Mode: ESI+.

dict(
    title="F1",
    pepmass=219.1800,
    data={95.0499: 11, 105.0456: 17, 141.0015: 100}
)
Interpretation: Unassigned. Elutes at 4774 s.

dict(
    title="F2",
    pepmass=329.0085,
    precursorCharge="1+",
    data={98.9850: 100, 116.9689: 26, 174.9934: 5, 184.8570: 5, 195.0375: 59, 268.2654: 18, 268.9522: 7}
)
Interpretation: Best ion formula, uncertain: C9H19Cl3O4P+. What was isolated is the M+2 isotope of that ion. Elutes at 4860 s.

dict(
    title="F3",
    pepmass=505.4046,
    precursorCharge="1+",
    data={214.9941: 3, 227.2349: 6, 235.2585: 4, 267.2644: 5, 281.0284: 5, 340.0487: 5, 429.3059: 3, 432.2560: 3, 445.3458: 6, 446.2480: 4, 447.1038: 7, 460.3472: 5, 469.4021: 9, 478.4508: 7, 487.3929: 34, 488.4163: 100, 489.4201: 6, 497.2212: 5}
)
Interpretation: Best ion formula, uncertain: C30H53N2O4+. Elutes at 4797 s.

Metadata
Sample origin: Mus musculus
Acquired on: LTQ Orbitrap Velos
Preparation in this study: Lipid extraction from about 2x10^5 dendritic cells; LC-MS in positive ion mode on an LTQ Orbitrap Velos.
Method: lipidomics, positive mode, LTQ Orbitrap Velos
Material: dendritic cells
Time: 24 h
Treatment: West Nile virus wild type (WNV-NY)
Study: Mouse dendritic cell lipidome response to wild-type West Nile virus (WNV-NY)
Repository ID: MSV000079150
